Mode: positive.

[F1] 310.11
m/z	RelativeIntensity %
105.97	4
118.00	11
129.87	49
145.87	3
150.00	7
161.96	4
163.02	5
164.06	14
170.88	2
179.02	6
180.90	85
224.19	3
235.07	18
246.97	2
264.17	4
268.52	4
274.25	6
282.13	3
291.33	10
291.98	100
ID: Tentative composition C11H20NO9+. This spectrum alone may not be enough to confirm it. Retention time: 1066 s. CE 35.

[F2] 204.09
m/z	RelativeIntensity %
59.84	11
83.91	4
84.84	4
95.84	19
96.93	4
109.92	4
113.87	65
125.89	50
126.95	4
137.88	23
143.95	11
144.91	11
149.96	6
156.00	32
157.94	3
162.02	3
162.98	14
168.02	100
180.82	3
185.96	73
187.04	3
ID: Tentative composition C8H14NO5+. This spectrum alone may not be enough to confirm it. Retention time: 1072 s. CE 35.

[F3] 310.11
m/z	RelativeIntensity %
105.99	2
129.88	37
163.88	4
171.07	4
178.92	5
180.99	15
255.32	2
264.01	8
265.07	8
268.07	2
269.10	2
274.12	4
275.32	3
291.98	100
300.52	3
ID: Tentative composition C11H20NO9+. This spectrum alone may not be enough to confirm it. Retention time: 1098 s. CE 35.

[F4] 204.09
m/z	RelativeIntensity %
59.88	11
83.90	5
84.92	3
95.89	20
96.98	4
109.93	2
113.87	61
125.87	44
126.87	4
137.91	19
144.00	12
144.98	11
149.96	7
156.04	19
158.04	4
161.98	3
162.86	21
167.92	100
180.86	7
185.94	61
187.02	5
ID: Tentative composition C8H14NO5+. This spectrum alone may not be enough to confirm it. Retention time: 1100 s. CE 35.

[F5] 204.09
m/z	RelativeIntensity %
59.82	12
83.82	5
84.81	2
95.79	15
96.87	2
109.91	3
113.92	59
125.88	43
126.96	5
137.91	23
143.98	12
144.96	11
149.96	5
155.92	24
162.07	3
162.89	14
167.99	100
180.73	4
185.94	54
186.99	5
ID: Tentative composition C8H14NO5+. This spectrum alone may not be enough to confirm it. Retention time: 1105 s. CE 35.

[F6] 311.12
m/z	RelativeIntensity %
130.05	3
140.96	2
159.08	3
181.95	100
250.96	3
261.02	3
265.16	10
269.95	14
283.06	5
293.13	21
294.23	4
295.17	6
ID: Tentative composition C14H19N2O6+. This spectrum alone may not be enough to confirm it. Retention time: 1135 s. CE 35.

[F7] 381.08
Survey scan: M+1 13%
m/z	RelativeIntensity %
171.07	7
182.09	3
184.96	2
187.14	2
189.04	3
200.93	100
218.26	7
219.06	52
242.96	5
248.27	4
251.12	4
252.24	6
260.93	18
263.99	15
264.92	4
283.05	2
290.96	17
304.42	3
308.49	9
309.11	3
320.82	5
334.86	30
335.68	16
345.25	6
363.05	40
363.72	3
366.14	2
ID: Tentative composition C15H18NaO10+. This spectrum alone may not be enough to confirm it. Retention time: 1141 s. CE 35.

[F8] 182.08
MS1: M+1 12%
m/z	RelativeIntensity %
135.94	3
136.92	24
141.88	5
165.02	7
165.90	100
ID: Tentative composition C9H12NO3+. This spectrum alone may not be enough to confirm it. Retention time: 1148 s. CE 35.

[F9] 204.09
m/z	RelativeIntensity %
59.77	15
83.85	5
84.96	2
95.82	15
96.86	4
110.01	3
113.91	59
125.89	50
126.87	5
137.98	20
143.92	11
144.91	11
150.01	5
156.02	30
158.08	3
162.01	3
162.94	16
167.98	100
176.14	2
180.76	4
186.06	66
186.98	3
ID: Tentative composition C8H14NO5+. This spectrum alone may not be enough to confirm it. Retention time: 1151 s. CE 35.

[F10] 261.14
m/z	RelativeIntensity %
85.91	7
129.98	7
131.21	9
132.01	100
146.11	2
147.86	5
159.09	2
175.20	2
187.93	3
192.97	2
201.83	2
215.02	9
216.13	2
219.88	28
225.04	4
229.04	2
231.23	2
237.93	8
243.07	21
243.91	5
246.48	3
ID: Tentative composition C11H21N2O5+. This spectrum alone may not be enough to confirm it. Retention time: 1289 s. CE 35.

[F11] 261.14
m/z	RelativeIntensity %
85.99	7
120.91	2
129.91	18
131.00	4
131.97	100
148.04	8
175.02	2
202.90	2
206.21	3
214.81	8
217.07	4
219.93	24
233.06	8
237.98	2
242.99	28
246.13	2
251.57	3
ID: Tentative composition C11H21N2O5+. This spectrum alone may not be enough to confirm it. Retention time: 1293 s. CE 35.

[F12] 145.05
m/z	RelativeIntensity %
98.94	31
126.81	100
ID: Tentative composition C6H9O4+. This spectrum alone may not be enough to confirm it. Retention time: 1320 s. CE 35.

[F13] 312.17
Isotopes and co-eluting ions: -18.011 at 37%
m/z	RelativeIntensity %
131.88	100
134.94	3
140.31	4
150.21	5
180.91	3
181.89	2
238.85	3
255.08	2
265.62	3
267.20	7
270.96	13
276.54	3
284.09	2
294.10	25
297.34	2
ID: Tentative composition C12H26NO8+. This spectrum alone may not be enough to confirm it. Retention time: 1344 s. CE 35.

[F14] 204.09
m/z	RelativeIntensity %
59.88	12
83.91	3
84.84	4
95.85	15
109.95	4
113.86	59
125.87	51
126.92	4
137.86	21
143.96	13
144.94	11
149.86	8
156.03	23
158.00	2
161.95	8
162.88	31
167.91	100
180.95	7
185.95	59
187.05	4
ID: Tentative composition C8H14NO5+. This spectrum alone may not be enough to confirm it. Retention time: 1344 s. CE 35.

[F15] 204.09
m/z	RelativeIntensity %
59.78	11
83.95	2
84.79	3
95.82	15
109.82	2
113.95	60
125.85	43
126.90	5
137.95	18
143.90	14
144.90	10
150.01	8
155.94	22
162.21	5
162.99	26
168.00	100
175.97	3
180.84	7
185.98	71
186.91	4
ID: Tentative composition C8H14NO5+. This spectrum alone may not be enough to confirm it. Retention time: 1351 s. CE 35.

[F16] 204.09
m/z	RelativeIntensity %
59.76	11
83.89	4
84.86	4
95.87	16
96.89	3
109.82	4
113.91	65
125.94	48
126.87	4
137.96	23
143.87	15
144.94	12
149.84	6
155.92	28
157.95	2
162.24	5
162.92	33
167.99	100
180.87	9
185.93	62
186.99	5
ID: Tentative composition C8H14NO5+. This spectrum alone may not be enough to confirm it. Retention time: 1375 s. CE 35.

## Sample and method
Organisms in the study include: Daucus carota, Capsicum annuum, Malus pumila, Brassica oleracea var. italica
MS platform: LTQ-FT (Thermo Fisher Scientific)
Sample: tissue: root; organism: Daucus carota; isolate: KDRI2022_SE62_KP004
Title: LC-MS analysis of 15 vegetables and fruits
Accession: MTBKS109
